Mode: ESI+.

{"Spectrum": "F1", "Z": "1+", "Pepmass": 199.1326, "peaks": {"93.0699": [0.27, "C7H9+"],"107.0856": [0.33, "C8H11+ (C3H8O3 lost)"],"111.0441": [1.00, "C6H7O2+ (C5H12O lost)"],"125.0597": [0.27, "C7H9O2+ (C4H10O lost)"],"129.0698": [0.46, "C10H9+ (CH10O3 lost)"],"135.1167": [0.27, "C10H15+ (CH2O2 + H2O lost)"],"143.0856": 0.50,"145.1012": [0.27, "C11H13+ (3 H2O lost)"],"155.0855": 0.59,"157.1012": 0.75,"158.1540": 0.37,"171.1169": 0.43,"181.1013": 0.27,"181.1222": [0.32, "C11H17O2+ (H2O lost)"]}}
Result: Ion formula probably C11H19O3+. A better scan would help confirm this. Retention time: 277 s.

{"Spectrum": "F2", "Z": "1+", "Pepmass": 424.3051, "peaks": {"58.0656": 0.13,"93.0700": [0.10, "C7H9+"],"95.0856": [0.12, "C7H11+"],"126.0219": 0.08,"235.1484": 0.15,"245.1535": 0.20,"253.1594": 0.15,"271.1691": 0.29,"317.2263": 0.21,"318.1577": 0.12,"335.2373": [0.53, "C24H31O+ (H11NO4 lost)"],"353.2473": [1.00, "C24H33O2+ (H9NO3 lost)"],"371.2581": [0.35, "C24H35O3+ (2 H2O + NH3 lost)"],"389.2682": [0.22, "C24H37O4+ (H2O + NH3 lost)"]}}
Result: Tentatively 7-Ketodeoxycholic acid, CC(CCC(=O)O)C1CCC2C3C(=O)CC4CC(O)CCC4(C)C3CC(O)C12C (C24H38O5, [M+NH4]+). Likely class: Steroids and steroid derivatives. Retention time: 278 s.
Ranked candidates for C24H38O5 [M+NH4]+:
  64% 7-Ketodeoxycholic acid, CC(CCC(=O)O)C1CCC2C3C(=O)CC4CC(O)CCC4(C)C3CC(O)C12C
  36% none of these

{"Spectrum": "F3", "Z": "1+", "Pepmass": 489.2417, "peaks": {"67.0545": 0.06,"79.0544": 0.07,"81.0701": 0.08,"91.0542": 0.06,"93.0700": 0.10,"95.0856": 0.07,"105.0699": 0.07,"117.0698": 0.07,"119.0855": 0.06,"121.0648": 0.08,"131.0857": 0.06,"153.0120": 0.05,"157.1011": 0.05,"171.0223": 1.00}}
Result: Candidate ion formulas, none certain: C26H37N2O5S+ (100% of fragment height); C20H38N2NaO10+ (96% of fragment height). Assuming C26H37N2O5S+: fragments: 157.1011 C12H13+, 153.0120 C6H5N2OS+, 131.0857 C10H11+, 121.0648 C8H9O+, 119.0855 C9H11+, 117.0698 C9H9+, 105.0699 C8H9+, 95.0856 C7H11+, 93.0700 C7H9+, 91.0542 C7H7+, 81.0701 C6H9+, 79.0544 C6H7+, 67.0545 C5H7+. Retention time: 294 s.

{"Spectrum": "F4", "Pepmass": 355.2382, "peaks": {"81.0701": [0.26, "C6H9+"],"95.0856": [0.29, "C7H11+"],"98.0601": [0.36, "C5H8NO+"],"105.0699": [0.26, "C8H9+"],"107.0856": [0.40, "C8H11+"],"119.0855": [0.30, "C9H11+"],"124.0757": [0.49, "C7H10NO+"],"133.1012": 0.31,"145.1012": [0.41, "C11H13+"],"147.1168": [0.28, "C11H15+"],"157.1013": [0.28, "C12H13+"],"159.1169": [1.00, "C12H15+"],"185.1325": [0.71, "C14H17+"],"213.1638": [0.40, "C16H21+"]}}
Result: Ion formula probably C22H31N2O2+. A better scan would help confirm this. Retention time: 295 s.

{"Spectrum": "F5", "Z": "1+", "Pepmass": 393.2266, "peaks": {"71.0858": [0.13, "C5H11+"],"81.0701": [0.17, "C6H9+"],"93.0699": [0.19, "C7H9+"],"107.0491": [0.14, "C7H7O+"],"107.0858": [0.14, "C8H11+"],"109.0651": [0.16, "C7H9O+"],"135.0806": [0.14, "C9H11O+"],"137.0600": [0.13, "C8H9O2+"],"311.1654": [0.13, "C20H23O3+ (C2H10O3 lost)"],"329.1754": [0.21, "C20H25O4+ (C2H8O2 lost)"],"347.1866": [0.15, "C20H27O5+ (C2H6O lost)"],"357.2702": 0.26,"375.2168": [0.21, "C22H31O5+ (H2O lost)"],"393.2258": [1.00, "precursor"]}}
Result: Ion formula probably C22H33O6+. Retention time: 297 s.

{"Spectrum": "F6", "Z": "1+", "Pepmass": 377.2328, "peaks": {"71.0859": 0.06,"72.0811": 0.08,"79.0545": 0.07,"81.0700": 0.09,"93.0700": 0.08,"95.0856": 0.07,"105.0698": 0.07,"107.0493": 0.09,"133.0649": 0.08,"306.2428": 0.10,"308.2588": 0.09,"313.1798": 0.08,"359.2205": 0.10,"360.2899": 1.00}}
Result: Low-mass fragments fit 107.0493 C7H7O+, 105.0698 C8H9+, 95.0856 C7H11+, 93.0700 C7H9+, 81.0700 C6H9+, 79.0545 C6H7+, 72.0811 C4H10N+, 71.0859 C5H11+. Retention time: 297 s.

{"Spectrum": "F7", "Pepmass": 337.2364, "peaks": {"67.0546": [0.34, "C5H7+"],"81.0701": [0.51, "C6H9+"],"93.0700": [0.47, "C7H9+"],"95.0856": [0.60, "C7H11+"],"105.0699": [0.39, "C8H9+"],"107.0857": [0.45, "C8H11+"],"119.0856": [0.37, "C9H11+"],"121.1012": 0.38,"145.1014": [0.41, "C11H13+"],"209.1326": 0.72,"227.1435": 0.44,"273.1854": [0.34, "C18H25O2+ (C2H8O2 lost)"],"309.2574": 0.35,"319.2442": 1.00}}
Result: Ion formula C20H33O4+; adduct and structure open. Retention time: 305 s.

{"Spectrum": "F8", "Pepmass": 357.2044, "peaks": {"81.0700": [0.77, "C6H9+"],"95.0855": [0.82, "C7H11+"],"107.0855": [0.50, "C8H11+"],"109.1012": [0.83, "C8H13+"],"121.1012": 0.63,"133.1011": 0.52,"135.1168": [1.00, "C10H15+"],"147.1169": [0.77, "C11H15+"],"149.1325": [0.60, "C11H17+"],"161.1325": [0.63, "C12H17+"],"215.1796": [0.51, "C16H23+"],"247.1694": [0.50, "C16H23O2+"],"261.1849": [0.51, "C17H25O2+ (C3H5NaO2 lost)"],"357.2089": 0.77}}
Result: C20H30NaO4+; most likely C20H30O4 as [M+Na]+. No structure assigned. Retention time: 325 s.

{"Spectrum": "F9", "Z": "1+", "Pepmass": 423.2729, "peaks": {"81.0701": [0.17, "C6H9+"],"93.0698": [0.16, "C7H9+"],"95.0856": [0.20, "C7H11+"],"107.0491": [0.15, "C7H7O+"],"107.0856": [0.17, "C8H11+"],"119.0854": [0.24, "C9H11+"],"133.1011": 0.16,"135.1167": [0.23, "C10H15+"],"161.0962": [0.16, "C11H13O+"],"163.1122": [0.14, "C11H15O+"],"177.1272": [0.16, "C12H17O+"],"303.2682": [0.45, "C21H35O+"],"331.2632": [1.00, "C22H35O2+ (C2H4O4 lost)"],"423.2717": [0.66, "precursor"]}}
Result: Ion formula probably C24H39O6+. The call may need more than this one scan. Retention time: 333 s.

{"Spectrum": "F10", "Z": "1+", "Pepmass": 377.2307, "peaks": {"67.0546": [0.25, "C5H7+"],"69.0702": [0.21, "C5H9+"],"81.0700": [0.26, "C6H9+"],"87.0441": [0.17, "C4H7O2+"],"93.0699": [0.22, "C7H9+"],"95.0855": [0.28, "C7H11+"],"99.0804": [0.25, "C6H11O+"],"105.0700": [0.17, "C8H9+"],"107.0491": [0.17, "C7H7O+"],"119.0856": [0.17, "C9H11+"],"143.0703": [0.20, "C7H11O3+"],"313.1801": [0.21, "C20H25O3+ (C2H8O2 lost)"],"359.1845": 0.18,"377.2318": [1.00, "precursor"]}}
Result: Ion formula probably C22H33O5+. A better scan would help confirm this. Retention time: 343 s.

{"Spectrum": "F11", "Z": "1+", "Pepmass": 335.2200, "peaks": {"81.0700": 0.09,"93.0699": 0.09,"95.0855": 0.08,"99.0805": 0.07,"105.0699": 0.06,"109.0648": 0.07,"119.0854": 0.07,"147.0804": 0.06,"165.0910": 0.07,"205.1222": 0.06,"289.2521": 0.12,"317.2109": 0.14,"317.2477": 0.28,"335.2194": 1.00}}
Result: Low-mass fragments fit 119.0854 C9H11+, 109.0648 C7H9O+, 105.0699 C8H9+, 99.0805 C6H11O+, 95.0855 C7H11+, 93.0699 C7H9+, 81.0700 C6H9+. Retention time: 345 s.

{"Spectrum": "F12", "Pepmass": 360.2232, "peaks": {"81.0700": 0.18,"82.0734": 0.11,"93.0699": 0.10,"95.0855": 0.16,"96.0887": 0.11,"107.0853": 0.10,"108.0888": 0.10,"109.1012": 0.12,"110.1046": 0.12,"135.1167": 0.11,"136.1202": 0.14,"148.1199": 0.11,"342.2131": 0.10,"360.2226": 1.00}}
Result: Ion formula probably C22H31O4+. The selected precursor is its M+1 isotope peak. Retention time: 345 s.

{"Spectrum": "F13", "Z": "1+", "Pepmass": 463.2420, "peaks": {"176.9923": [0.86, "C3H7NaO5P+"],"195.0028": [0.33, "C3H9NaO6P+"],"251.0290": [0.63, "C6H13NaO7P+"],"371.1959": [0.21, "C17H33NaO5P+ (C3H8O3 lost)"],"389.2057": [0.04, "C17H35NaO6P+ (C3H6O2 lost)"],"463.2423": [1.00, "precursor"]}}
Result: A weak lead: LPG O-14:1, C20H41O8P, [M+Na]+. Retention time: 347 s.

{"Spectrum": "F14", "Z": "1+", "Pepmass": 441.2604, "peaks": {"57.0339": [0.06, "C3H5O+"],"57.0703": [0.05, "C4H9+"],"69.0702": [0.07, "C5H9+"],"71.0858": [0.04, "C5H11+"],"83.0856": [0.07, "C6H11+"],"97.1012": [0.07, "C7H13+"],"98.9841": [0.45, "H4O4P+"],"155.0103": [1.00, "C3H8O5P+"],"173.0209": [0.13, "C3H10O6P+"],"229.0472": [0.11, "C6H14O7P+"]}}
Result: A weak lead: LPG O-14:1, C20H41O8P, [M+H]+. Retention time: 348 s.

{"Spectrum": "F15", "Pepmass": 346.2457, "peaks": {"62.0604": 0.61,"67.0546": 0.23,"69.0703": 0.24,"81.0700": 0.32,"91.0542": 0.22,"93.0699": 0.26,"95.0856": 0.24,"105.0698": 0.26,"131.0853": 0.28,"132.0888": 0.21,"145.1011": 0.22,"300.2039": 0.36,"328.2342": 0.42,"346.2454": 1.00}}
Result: Ion formula C22H33O3+; adduct and structure open. The selected precursor is its M+1 isotope peak. Retention time: 355 s.

{"Spectrum": "F16", "Pepmass": 357.2043, "peaks": {"81.0700": [0.17, "C6H9+"],"93.0699": [0.11, "C7H9+"],"95.0856": [0.14, "C7H11+"],"107.0856": [0.10, "C8H11+"],"109.1011": [0.11, "C8H13+"],"119.0855": [0.10, "C9H11+"],"121.1012": 0.09,"131.0856": [0.13, "C10H11+"],"135.1168": [0.12, "C10H15+"],"147.1169": [0.10, "C11H15+"],"149.1326": [0.10, "C11H17+"],"161.1326": [0.10, "C12H17+"],"191.0679": [0.19, "C9H12NaO3+"],"357.2043": [1.00, "precursor"]}}
Result: A weak lead: FA 20:5;O2, C20H30O4, [M+Na]+. Retention time: 358 s.

{"Spectrum": "F17", "Z": "1+", "Pepmass": 309.2059, "peaks": {"67.0546": [0.11, "C5H7+"],"81.0700": [0.20, "C6H9+"],"93.0700": [0.09, "C7H9+"],"95.0856": [0.14, "C7H11+"],"111.0441": [0.13, "C6H7O2+"],"137.0597": [1.00, "C8H9O2+"],"169.1015": [0.09, "C13H13+"],"211.1482": [0.08, "C16H19+ (C2H10O4 lost)"],"221.1326": [0.09, "C17H17+ (CH12O4 lost)"],"231.1743": [0.13, "C16H23O+ (C2H6O3 lost)"],"249.1854": [0.13, "C16H25O2+ (C2H4O2 lost)"],"277.1798": [0.38, "C17H25O3+ (CH4O lost)"],"291.2105": 0.21,"295.1905": [0.16, "C17H27O4+ (CH2 lost)"]}}
Result: C18H29O4+; most likely C18H28O4 as [M+H]+. No structure assigned. Retention time: 359 s.

{"Spectrum": "F18", "Z": "1+", "Pepmass": 467.2765, "peaks": {"57.0340": [0.06, "C3H5O+"],"57.0704": [0.26, "C4H9+"],"71.0858": [0.21, "C5H11+"],"81.0700": [0.10, "C6H9+"],"83.0856": [0.09, "C6H11+"],"85.1013": [0.14, "C6H13+"],"95.0855": [0.16, "C7H11+"],"97.1011": [0.06, "C7H13+"],"98.9842": [0.15, "H4O4P+"],"109.1012": [0.09, "C8H13+"],"136.9997": [0.06, "C3H6O4P+"],"155.0103": [0.56, "C3H8O5P+"],"313.2736": [1.00, "C19H37O3+"],"449.2658": [0.09, "C22H42O7P+ (H2O lost)"]}}
Result: Ion formula probably C22H44O8P+. Likely class: Glycerophospholipids. Retention time: 381 s.

{"Spectrum": "F19", "Z": "1+", "Pepmass": 460.2792, "peaks": {"120.9661": 0.07,"145.9978": [0.07, "C2H6NNaO3P+"],"148.0038": 0.11,"176.9923": [0.40, "C3H7NaO5P+"],"195.0027": [0.07, "C3H9NaO6P+"],"399.2275": [0.10, "C19H37NaO5P+ (C2H7NO lost)"],"417.2376": [1.00, "C19H39NaO6P+ (C2H5N lost)"],"460.2808": [0.15, "precursor"]}}
Result: A weak lead: LPE O-16:1, C21H44NO6P, [M+Na]+. Retention time: 385 s.

{"Spectrum": "F20", "Z": "1+", "Pepmass": 393.2610, "peaks": {"69.0702": [0.07, "C5H9+"],"81.0700": [0.05, "C6H9+"],"93.0699": [0.07, "C7H9+"],"107.0855": [0.11, "C8H11+"],"121.1011": 0.06,"135.1167": [0.12, "C10H15+"],"149.1327": [0.05, "C11H17+"],"165.1272": [0.06, "C11H17O+"],"167.1429": [0.09, "C11H19O+"],"319.2631": [0.21, "C21H35O2+ (H3NaO3 lost)"],"329.2473": 0.07,"347.2575": 0.11,"375.2901": 0.07,"393.2610": [1.00, "precursor"]}}
Result: Ion formula probably C21H38NaO5+. A better scan would help confirm this. Retention time: 388 s.

{"Spectrum": "F21", "Z": "1+", "Pepmass": 353.2686, "peaks": {"67.0546": [0.52, "C5H7+"],"69.0702": [1.00, "C5H9+"],"79.0544": [0.33, "C6H7+"],"81.0700": [0.73, "C6H9+"],"83.0857": [0.54, "C6H11+"],"93.0699": [0.56, "C7H9+"],"95.0856": [0.75, "C7H11+"],"107.0855": [0.45, "C8H11+"],"109.1012": [0.44, "C8H13+"],"121.1012": 0.44,"131.0856": [0.30, "C10H11+"],"135.1167": [0.51, "C10H15+"],"153.1274": [1.00, "C10H17O+"],"279.2326": [0.41, "C18H31O2+ (C3H6O2 lost)"]}}
Result: A weak lead: MG 18:2;O, C21H38O5, [M+H-H2O]+. Retention time: 390 s.

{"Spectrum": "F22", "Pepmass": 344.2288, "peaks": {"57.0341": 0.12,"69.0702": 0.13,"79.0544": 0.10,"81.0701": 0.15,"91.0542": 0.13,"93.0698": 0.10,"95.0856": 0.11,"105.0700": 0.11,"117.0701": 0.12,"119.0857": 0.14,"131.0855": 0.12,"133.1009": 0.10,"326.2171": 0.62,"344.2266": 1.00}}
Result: Mass differences fit H2O to 326.2171. Low-mass fragments fit 131.0855 C10H11+, 119.0857 C9H11+, 117.0701 C9H9+, 105.0700 C8H9+, 95.0856 C7H11+, 93.0698 C7H9+, 91.0542 C7H7+, 81.0701 C6H9+, 79.0544 C6H7+, 69.0702 C5H9+, 57.0341 C3H5O+. Retention time: 396 s.

{"Spectrum": "F23", "Z": "1+", "Pepmass": 526.3138, "peaks": {"57.0704": [0.15, "C4H9+"],"60.0449": [0.08, "C2H6NO+"],"71.0859": [0.12, "C5H11+"],"81.0701": [0.06, "C6H9+"],"85.1013": [0.09, "C6H13+"],"88.0394": [0.59, "C3H6NO2+"],"95.0855": [0.09, "C7H11+"],"98.9840": [0.09, "H4O4P+"],"106.0499": [0.32, "C3H8NO3+"],"109.1013": [0.06, "C8H13+"],"155.0104": [0.32, "C3H8O5P+"],"341.3051": [1.00, "C21H41O3+"],"354.3003": [0.08, "C21H40NO3+"],"421.2720": [0.09, "C21H42O6P+"]}}
Result: A weak lead: LPS 18:0, C24H48NO9P, [M+H]+. Retention time: 407 s.

{"Spectrum": "F24", "Z": "1+", "Pepmass": 434.2938, "peaks": {"89.0056": [0.18, "C3H5OS+"],"107.0162": [0.14, "C3H7O2S+"],"120.0114": [0.51, "C3H6NO2S+"],"122.0271": [0.38, "C3H8NO2S+"],"132.0479": [0.15, "C5H10NOS+"],"160.0427": [0.20, "C6H10NO2S+"],"178.0532": [0.13, "C6H12NO3S+"],"179.0373": [1.00, "C6H11O4S+"],"196.0638": [0.62, "C6H14NO4S+"],"256.2637": [0.10, "C16H34NO+"],"313.2741": [0.12, "C19H37O3+"],"326.2692": [0.28, "C19H36NO3+"],"358.2412": [0.41, "C19H36NO3S+ (C3H8O2 lost)"],"434.2949": [0.19, "precursor"]}}
Result: Tentatively CCCCCCCCCCCCCCCC(=O)NC(CSCC(O)CO)C(=O)O or a related isomer (C22H43NO5S, [M+H]+). Likely class: Carboxylic acids and derivatives. Retention time: 408 s.
Ranked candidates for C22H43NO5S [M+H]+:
  51% CCCCCCCCCCCCCCCC(=O)NC(CSCC(O)CO)C(=O)O
  9% CCCCCCCCCCCCCCCC(=O)NC(CSC(CO)CO)C(=O)O
  40% none of these

{"Spectrum": "F25", "Z": "1+", "Pepmass": 363.2513, "peaks": {"71.0858": [0.08, "C5H11+"],"81.0700": [0.04, "C6H9+"],"83.0857": [0.06, "C6H11+"],"93.0700": [0.04, "C7H9+"],"95.0855": [0.05, "C7H11+"],"99.0805": [0.04, "C6H11O+"],"111.0805": [0.05, "C7H11O+"],"201.1273": [0.05, "C14H17O+"],"205.1224": [0.17, "C13H17O2+"],"219.1382": [0.05, "C14H19O2+"],"299.2001": [0.08, "C20H27O2+ (C2H8O2 lost)"],"317.2111": [0.43, "C20H29O3+ (C2H6O lost)"],"331.2631": 0.08,"363.2509": [1.00, "precursor"]}}
Result: Ion formula probably C22H35O4+. A better scan would help confirm this. Retention time: 417 s.

{"Spectrum": "F26", "Z": "1+", "Pepmass": 377.2667, "peaks": {"57.0705": [0.17, "C4H9+"],"69.0702": [0.20, "C5H9+"],"71.0858": [0.15, "C5H11+"],"81.0700": [0.18, "C6H9+"],"83.0857": [0.13, "C6H11+"],"93.0697": [0.16, "C7H9+"],"95.0856": [0.14, "C7H11+"],"97.1013": [0.11, "C7H13+"],"104.9678": 0.15,"105.0699": [0.11, "C8H9+"],"179.1435": [0.17, "C12H19O+"],"345.2424": 0.18,"359.1914": 0.18,"377.2664": [1.00, "precursor"]}}
Result: Ion formula probably C21H38NaO4+. Another ion of the same compound would help confirm this. Retention time: 423 s.

{"Spectrum": "F27", "Pepmass": 359.2198, "peaks": {"67.0544": [0.06, "C5H7+"],"69.0703": [0.07, "C5H9+"],"79.0544": [0.07, "C6H7+"],"81.0701": [0.10, "C6H9+"],"91.0540": [0.13, "C7H7+"],"93.0702": [0.06, "C7H9+"],"95.0856": [0.07, "C7H11+"],"105.0699": [0.08, "C8H9+"],"107.0857": [0.06, "C8H11+"],"119.0855": [0.08, "C9H11+"],"131.0856": [0.07, "C10H11+"],"143.0855": [0.07, "C11H11+"],"313.1811": 0.07,"359.2205": [1.00, "precursor"]}}
Result: Ion formula probably C20H32NaO4+. Retention time: 430 s.

{"Spectrum": "F28", "Z": "1+", "Pepmass": 323.2217, "peaks": {"67.0545": [0.08, "C5H7+"],"81.0700": [0.16, "C6H9+"],"93.0700": [0.07, "C7H9+"],"95.0855": [0.10, "C7H11+"],"111.0440": [0.15, "C6H7O2+"],"121.1012": 0.07,"135.1167": [0.08, "C10H15+"],"137.0596": [1.00, "C8H9O2+"],"203.1795": [0.08, "C15H23+"],"231.1742": [0.11, "C16H23O+ (C3H8O3 lost)"],"249.1848": [0.10, "C16H25O2+ (C3H6O2 lost)"],"277.1798": [0.51, "C17H25O3+ (C2H6O lost)"],"295.1902": [0.11, "C17H27O4+ (C2H4 lost)"],"305.2471": 0.11}}
Result: C19H31O4+; most likely C19H30O4 as [M+H]+. No structure assigned. Retention time: 432 s.

{"Spectrum": "F29", "Z": "1+", "Pepmass": 487.2971, "peaks": {"57.0704": [0.34, "C4H9+"],"263.0469": [0.32, "C13H12O4P+"],"319.1096": [0.48, "C17H20O4P+"],"375.1723": [1.00, "C21H28O4P+"],"431.2349": [0.16, "C25H36O4P+ (C4H8 lost)"]}}
Result: Tentatively CC(C)(C)c1cc2c(c(C(C)(C)C)c1)OP(=O)(O)Oc1c(cc(C(C)(C)C)cc1C(C)(C)C)C2 (C29H43O4P, [M+H]+). Likely class: Organic phosphoric acids and derivatives. Retention time: 439 s.
Ranked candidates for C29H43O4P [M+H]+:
  54% CC(C)(C)c1cc2c(c(C(C)(C)C)c1)OP(=O)(O)Oc1c(cc(C(C)(C)C)cc1C(C)(C)C)C2
  4% CC(C)(C)c1ccc2c(C(C)(C)C)c1Cc1c(C(C)(C)C)ccc(c1C(C)(C)C)OP(=O)(O)O2
  4% COP1(=O)Oc2c(cc(C(C)(C)C)cc2C(C)(C)C)-c2cc(C(C)(C)C)cc(C(C)(C)C)c2O1
  4% CC(C)(C)c1cc2c(c(C(C)(C)C)c1)Cc1c(cc(C(C)(C)C)cc1C(C)(C)C)OP(=O)(O)O2
  34% none of these

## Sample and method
Source given for the study: environmental samples
Instrument: Q Exactive
Preparation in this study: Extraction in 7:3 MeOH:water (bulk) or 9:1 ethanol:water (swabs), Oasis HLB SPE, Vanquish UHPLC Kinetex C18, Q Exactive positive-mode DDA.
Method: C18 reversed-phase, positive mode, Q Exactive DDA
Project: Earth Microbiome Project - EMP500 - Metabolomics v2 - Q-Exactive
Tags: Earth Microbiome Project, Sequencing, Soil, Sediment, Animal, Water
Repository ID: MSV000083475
